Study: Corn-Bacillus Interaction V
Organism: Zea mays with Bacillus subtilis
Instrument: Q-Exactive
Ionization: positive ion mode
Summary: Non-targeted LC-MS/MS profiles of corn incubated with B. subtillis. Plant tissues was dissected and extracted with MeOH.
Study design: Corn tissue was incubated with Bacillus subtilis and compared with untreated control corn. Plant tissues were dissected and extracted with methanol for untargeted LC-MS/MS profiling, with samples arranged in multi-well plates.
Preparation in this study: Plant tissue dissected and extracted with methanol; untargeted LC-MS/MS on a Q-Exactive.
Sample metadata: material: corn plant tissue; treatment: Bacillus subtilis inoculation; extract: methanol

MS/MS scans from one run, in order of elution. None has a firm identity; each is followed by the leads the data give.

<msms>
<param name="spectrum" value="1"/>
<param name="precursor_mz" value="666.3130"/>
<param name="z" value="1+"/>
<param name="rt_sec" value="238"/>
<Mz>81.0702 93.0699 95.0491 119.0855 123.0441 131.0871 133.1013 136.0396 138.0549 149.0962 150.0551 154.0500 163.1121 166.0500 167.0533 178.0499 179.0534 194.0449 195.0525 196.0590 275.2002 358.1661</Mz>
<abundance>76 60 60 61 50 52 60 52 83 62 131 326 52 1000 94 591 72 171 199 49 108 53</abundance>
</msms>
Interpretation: Fragments with one fitting formula: 163.1121 C11H15O+, 119.0855 C9H11+, 93.0699 C7H9+, 81.0702 C6H9+.

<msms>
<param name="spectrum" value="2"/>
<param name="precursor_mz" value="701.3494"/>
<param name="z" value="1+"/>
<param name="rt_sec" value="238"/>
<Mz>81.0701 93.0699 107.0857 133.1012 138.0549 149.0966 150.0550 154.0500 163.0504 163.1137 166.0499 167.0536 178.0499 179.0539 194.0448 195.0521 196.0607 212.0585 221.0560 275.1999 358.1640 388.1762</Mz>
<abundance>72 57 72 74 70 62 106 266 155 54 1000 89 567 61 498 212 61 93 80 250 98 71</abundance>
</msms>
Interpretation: Fragments with one fitting formula: 149.0966 C10H13O+, 107.0857 C8H11+, 93.0699 C7H9+, 81.0701 C6H9+.

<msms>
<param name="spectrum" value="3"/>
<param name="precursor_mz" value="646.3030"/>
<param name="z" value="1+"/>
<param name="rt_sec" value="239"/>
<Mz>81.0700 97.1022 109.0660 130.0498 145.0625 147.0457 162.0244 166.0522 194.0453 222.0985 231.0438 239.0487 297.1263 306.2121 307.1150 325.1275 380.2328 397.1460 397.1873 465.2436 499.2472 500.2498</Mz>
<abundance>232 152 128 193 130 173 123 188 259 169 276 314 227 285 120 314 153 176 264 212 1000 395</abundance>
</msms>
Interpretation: Fragments with one fitting formula: 130.0498 C5H8NO3+, 81.0700 C6H9+.

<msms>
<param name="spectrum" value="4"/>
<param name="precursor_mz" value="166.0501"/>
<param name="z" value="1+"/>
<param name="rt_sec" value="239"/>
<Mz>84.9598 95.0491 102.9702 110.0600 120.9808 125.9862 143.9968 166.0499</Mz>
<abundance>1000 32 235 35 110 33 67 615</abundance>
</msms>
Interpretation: Likely calcium adduct ion: CaC2H12N3O3+.

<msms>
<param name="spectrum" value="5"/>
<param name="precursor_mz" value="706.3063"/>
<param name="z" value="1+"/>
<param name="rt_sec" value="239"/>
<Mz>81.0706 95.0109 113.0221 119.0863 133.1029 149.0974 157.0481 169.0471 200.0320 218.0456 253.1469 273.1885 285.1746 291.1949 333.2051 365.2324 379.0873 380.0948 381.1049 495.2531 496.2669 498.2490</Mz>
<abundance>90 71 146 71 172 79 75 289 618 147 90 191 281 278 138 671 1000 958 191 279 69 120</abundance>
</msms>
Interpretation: Fragments with one fitting formula: 119.0863 C9H11+, 81.0706 C6H9+.

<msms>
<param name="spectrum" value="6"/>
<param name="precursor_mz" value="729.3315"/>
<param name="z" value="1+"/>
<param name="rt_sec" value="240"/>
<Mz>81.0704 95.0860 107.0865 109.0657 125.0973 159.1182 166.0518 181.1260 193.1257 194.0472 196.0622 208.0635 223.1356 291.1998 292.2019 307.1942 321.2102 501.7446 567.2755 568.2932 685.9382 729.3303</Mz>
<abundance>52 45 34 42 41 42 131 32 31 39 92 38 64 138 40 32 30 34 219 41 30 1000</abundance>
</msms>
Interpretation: Tentative composition C33H54NaO16+. A better scan would help confirm this.

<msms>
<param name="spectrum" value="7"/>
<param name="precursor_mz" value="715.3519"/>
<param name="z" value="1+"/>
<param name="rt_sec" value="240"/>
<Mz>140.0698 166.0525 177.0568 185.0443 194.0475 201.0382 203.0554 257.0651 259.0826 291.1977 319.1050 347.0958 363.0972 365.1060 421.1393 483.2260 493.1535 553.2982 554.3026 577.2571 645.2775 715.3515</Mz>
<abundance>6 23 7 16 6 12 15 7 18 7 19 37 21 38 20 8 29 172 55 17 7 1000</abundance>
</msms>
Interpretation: Likely formula C33H56O15 ([M+Na]+, ion C33H56NaO15+). A better scan would help confirm this.
Assigned peaks: 185.0443 C8H9O5+ | 203.0554 C8H11O6+ | 257.0651 C11H13O7+ | 259.0826 C11H15O7+ | 553.2982 C27H46NaO10+ | 715.3515 C33H56NaO15+ precursor

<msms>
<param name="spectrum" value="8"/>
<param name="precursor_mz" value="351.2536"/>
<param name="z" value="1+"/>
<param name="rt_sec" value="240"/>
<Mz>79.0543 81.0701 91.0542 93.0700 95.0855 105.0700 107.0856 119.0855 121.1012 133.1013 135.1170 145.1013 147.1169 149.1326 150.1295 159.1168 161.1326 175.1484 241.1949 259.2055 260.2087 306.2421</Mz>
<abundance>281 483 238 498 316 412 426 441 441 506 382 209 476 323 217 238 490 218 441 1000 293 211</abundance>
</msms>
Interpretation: Ranked ion formulas (unconfirmed): C21H35O4+ 0.74. Under C21H35O4+: fragment formulas: 259.2055 C18H27O+, 241.1949 C18H25+, 175.1484 C13H19+, 161.1326 C12H17+, 159.1168 C12H15+, 149.1326 C11H17+, 147.1169 C11H15+, 145.1013 C11H13+, 135.1170 C10H15+, 119.0855 C9H11+, 107.0856 C8H11+, 105.0700 C8H9+, 95.0855 C7H11+, 93.0700 C7H9+, 91.0542 C7H7+, 81.0701 C6H9+, 79.0543 C6H7+. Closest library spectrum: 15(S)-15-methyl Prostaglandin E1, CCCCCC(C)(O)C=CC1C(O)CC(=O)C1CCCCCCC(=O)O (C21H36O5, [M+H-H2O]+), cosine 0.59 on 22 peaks; too weak to name it.

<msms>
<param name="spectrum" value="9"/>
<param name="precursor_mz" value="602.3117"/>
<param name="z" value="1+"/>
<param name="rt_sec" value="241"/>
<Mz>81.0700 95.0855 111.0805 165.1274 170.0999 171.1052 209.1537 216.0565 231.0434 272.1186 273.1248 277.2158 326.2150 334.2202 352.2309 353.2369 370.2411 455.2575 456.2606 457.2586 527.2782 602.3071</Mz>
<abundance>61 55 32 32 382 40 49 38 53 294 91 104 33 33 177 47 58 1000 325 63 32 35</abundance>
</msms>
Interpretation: Tentative composition C28H48N3O9S+. Likely class: Carboxylic acids and derivatives. This ion alone may not settle the call.
Assigned peaks: 81.0700 C6H9+ | 95.0855 C7H11+ | 170.0999 C9H16NS+ | 209.1537 C13H21O2+ | 272.1186 C18H14N3+ | 277.2158 C18H29O2+ | 352.2309 C20H34NO2S+ | 370.2411 C20H36NO3S+ | 455.2575 C23H39N2O5S+ | 602.3071 C28H48N3O9S+ precursor

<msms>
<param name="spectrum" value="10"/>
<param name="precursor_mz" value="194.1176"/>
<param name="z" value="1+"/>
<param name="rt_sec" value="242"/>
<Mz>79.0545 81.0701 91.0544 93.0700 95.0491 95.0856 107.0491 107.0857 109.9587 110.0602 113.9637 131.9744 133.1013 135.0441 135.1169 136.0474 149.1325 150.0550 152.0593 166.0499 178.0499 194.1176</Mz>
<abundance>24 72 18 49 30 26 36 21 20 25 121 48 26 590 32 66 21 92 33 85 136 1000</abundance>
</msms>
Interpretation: Likely formula C11H15NO2 ([M+H]+, ion C11H16NO2+).
Assigned peaks: 79.0545 C6H7+ | 81.0701 C6H9+ | 93.0700 C7H9+ | 95.0491 C6H7O+ | 95.0856 C7H11+ | 107.0491 C7H7O+ | 110.0602 C6H8NO+ | 135.0441 C8H7O2+ | 135.1169 C10H15+ | 150.0550 C8H8NO2+ | 194.1176 C11H16NO2+ precursor

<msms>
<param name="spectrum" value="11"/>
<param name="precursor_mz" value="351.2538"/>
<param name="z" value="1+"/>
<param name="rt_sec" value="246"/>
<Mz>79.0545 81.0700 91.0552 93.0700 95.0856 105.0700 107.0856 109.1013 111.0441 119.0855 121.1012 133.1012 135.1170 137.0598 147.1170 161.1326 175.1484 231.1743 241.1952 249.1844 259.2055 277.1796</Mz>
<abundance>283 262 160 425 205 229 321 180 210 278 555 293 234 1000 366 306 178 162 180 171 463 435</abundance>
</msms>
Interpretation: Tentatively the lipid MG 18:4 (C21H34O4, [M+H]+).
Assigned peaks: 79.0545 C6H7+ | 81.0700 C6H9+ | 91.0552 C7H7+ | 93.0700 C7H9+ | 95.0856 C7H11+ | 105.0700 C8H9+ | 107.0856 C8H11+ | 109.1013 C8H13+ | 111.0441 C6H7O2+ | 119.0855 C9H11+ | 135.1170 C10H15+ | 137.0598 C8H9O2+ | 147.1170 C11H15+ | 161.1326 C12H17+ | 175.1484 C13H19+ | 231.1743 C16H23O+ | 241.1952 C18H25+ | 249.1844 C16H25O2+ | 259.2055 C18H27O+ | 277.1796 C17H25O3+

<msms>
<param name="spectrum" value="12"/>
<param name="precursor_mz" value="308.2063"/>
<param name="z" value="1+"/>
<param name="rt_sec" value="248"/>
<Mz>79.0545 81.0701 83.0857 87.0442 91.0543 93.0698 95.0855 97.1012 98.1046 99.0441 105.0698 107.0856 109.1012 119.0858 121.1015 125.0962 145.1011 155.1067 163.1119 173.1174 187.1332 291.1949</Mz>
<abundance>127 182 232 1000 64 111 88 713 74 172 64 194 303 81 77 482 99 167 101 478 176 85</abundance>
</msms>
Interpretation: Ranked ion formulas (unconfirmed): C14H30NO6+ 0.74. If right, neutral C14H26O6, [M+NH4]+. Under C14H30NO6+: peaks explained: 187.1332 C10H19O3+, 173.1174 C9H17O3+, 163.1119 C11H15O+, 155.1067 C9H15O2+, 145.1011 C11H13+, 125.0962 C8H13O+, 119.0858 C9H11+, 109.1012 C8H13+, 107.0856 C8H11+, 105.0698 C8H9+, 99.0441 C5H7O2+, 97.1012 C7H13+, 95.0855 C7H11+, 93.0698 C7H9+, 91.0543 C7H7+, 87.0442 C4H7O2+, 83.0857 C6H11+, 81.0701 C6H9+, 79.0545 C6H7+.

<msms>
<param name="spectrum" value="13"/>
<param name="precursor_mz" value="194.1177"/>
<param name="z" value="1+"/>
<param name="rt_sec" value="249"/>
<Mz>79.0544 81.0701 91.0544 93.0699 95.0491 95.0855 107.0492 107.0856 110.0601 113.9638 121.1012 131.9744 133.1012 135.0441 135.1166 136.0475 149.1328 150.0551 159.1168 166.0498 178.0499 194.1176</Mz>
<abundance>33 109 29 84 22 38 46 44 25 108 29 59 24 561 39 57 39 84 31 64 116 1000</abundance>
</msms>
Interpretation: Likely formula C11H15NO2 ([M+H]+, ion C11H16NO2+).
Assigned peaks: 79.0544 C6H7+ | 81.0701 C6H9+ | 91.0544 C7H7+ | 93.0699 C7H9+ | 95.0491 C6H7O+ | 95.0855 C7H11+ | 107.0492 C7H7O+ | 107.0856 C8H11+ | 110.0601 C6H8NO+ | 135.0441 C8H7O2+ | 135.1166 C10H15+ | 150.0551 C8H8NO2+ | 194.1176 C11H16NO2+ precursor

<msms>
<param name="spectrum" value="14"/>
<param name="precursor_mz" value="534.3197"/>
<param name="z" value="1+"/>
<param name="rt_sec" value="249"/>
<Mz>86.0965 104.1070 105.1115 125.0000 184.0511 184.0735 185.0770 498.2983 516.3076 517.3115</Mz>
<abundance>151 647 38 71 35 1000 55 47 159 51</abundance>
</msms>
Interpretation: Likely the lipid PC 18:2 (C26H48NO8P, [M+H]+).
Assigned peaks: 86.0965 C5H12N+ | 104.1070 C5H14NO+ | 125.0000 C2H6O4P+ | 184.0735 C5H15NO4P+ | 498.2983 C26H45NO6P+ | 516.3076 C26H47NO7P+

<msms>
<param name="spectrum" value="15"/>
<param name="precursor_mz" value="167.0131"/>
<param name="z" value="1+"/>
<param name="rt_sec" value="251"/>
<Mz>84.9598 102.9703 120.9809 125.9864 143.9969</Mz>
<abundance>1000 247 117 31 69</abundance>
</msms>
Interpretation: Likely inorganic or metal-containing ion.

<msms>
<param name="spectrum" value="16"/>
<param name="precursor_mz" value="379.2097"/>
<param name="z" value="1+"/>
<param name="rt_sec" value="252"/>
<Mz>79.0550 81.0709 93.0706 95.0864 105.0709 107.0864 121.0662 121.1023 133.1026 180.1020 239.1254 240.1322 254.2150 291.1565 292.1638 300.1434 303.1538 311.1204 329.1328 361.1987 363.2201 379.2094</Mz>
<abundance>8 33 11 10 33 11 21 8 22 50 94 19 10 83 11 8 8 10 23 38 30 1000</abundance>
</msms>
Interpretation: Precursor loses H2O to 361.1987. Fragments with one fitting formula: 107.0864 C8H11+, 95.0864 C7H11+, 93.0706 C7H9+, 79.0550 C6H7+.

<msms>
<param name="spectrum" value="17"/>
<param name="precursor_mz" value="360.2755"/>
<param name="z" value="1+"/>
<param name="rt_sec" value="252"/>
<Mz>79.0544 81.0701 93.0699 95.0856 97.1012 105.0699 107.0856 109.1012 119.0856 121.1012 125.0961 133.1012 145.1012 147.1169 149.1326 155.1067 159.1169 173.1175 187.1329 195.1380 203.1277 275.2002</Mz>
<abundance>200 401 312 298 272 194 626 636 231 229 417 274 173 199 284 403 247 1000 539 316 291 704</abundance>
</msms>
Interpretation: Likely formula C19H34O5 ([M+NH4]+, ion C19H38NO5+).
Assigned peaks: 79.0544 C6H7+ | 81.0701 C6H9+ | 93.0699 C7H9+ | 95.0856 C7H11+ | 97.1012 C7H13+ | 105.0699 C8H9+ | 107.0856 C8H11+ | 109.1012 C8H13+ | 119.0856 C9H11+ | 125.0961 C8H13O+ | 145.1012 C11H13+ | 147.1169 C11H15+ | 149.1326 C11H17+ | 155.1067 C9H15O2+ | 159.1169 C12H15+ | 173.1175 C9H17O3+ | 187.1329 C10H19O3+ | 195.1380 C12H19O2+ | 203.1277 C10H19O4+ | 275.2002 C18H27O2+

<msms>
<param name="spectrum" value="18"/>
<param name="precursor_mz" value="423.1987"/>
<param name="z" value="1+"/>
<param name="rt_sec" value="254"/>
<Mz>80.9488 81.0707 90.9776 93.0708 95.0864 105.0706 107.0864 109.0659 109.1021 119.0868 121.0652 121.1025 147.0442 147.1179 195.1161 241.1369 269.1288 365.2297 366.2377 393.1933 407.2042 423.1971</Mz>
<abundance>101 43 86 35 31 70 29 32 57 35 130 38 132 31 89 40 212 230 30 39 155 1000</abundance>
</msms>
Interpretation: Tentative composition C20H32NaO8+.

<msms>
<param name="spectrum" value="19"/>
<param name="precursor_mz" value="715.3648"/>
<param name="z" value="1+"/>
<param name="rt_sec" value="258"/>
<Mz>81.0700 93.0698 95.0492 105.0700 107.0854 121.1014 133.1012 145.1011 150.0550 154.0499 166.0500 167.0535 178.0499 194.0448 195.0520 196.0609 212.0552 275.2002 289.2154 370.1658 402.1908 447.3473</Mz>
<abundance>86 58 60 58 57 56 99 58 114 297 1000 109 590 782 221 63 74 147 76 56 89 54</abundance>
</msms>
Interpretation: Fragments with one fitting formula: 145.1011 C11H13+, 107.0854 C8H11+, 105.0700 C8H9+, 93.0698 C7H9+, 81.0700 C6H9+. Ranked ion formulas (unconfirmed): C34H55N2O14+ 0.11.

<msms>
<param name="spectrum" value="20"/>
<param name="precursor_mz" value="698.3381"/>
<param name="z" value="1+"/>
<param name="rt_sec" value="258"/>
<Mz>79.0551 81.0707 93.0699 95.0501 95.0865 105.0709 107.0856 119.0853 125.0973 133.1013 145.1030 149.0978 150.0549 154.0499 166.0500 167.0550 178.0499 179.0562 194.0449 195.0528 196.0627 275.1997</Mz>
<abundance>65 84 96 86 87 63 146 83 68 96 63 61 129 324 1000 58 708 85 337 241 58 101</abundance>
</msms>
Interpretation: Fragments with one fitting formula: 119.0853 C9H11+, 107.0856 C8H11+, 105.0709 C8H9+, 95.0865 C7H11+, 95.0501 C6H7O+, 93.0699 C7H9+, 81.0707 C6H9+, 79.0551 C6H7+.

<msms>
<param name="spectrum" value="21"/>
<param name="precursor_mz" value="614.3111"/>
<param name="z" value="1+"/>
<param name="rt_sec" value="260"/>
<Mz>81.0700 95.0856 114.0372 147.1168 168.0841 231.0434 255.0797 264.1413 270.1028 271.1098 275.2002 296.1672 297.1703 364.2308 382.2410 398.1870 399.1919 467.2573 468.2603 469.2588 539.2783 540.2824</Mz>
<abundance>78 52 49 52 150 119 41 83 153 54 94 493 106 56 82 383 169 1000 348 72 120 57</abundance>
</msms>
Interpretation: Likely formula C29H47N3O9S ([M+H]+, ion C29H48N3O9S+). Likely class: Carboxylic acids and derivatives. This ion alone may not settle the call.
Assigned peaks: 81.0700 C6H9+ | 95.0856 C7H11+ | 114.0372 C5H8NS+ | 147.1168 C11H15+ | 168.0841 C9H14NS+ | 264.1413 C15H22NOS+ | 270.1028 C18H12N3+ | 271.1098 C12H19N2O3S+ | 275.2002 C18H27O2+ | 296.1672 C16H26NO2S+ | 364.2308 C21H34NO2S+ | 382.2410 C21H36NO3S+ | 398.1870 C19H30N2O5S+• | 467.2573 C24H39N2O5S+ | 539.2783 C27H43N2O7S+

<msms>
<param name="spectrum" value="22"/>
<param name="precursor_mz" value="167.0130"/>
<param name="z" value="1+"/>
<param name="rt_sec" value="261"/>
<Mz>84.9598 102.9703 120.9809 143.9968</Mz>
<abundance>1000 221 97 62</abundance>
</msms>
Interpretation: Likely inorganic or metal-containing ion.
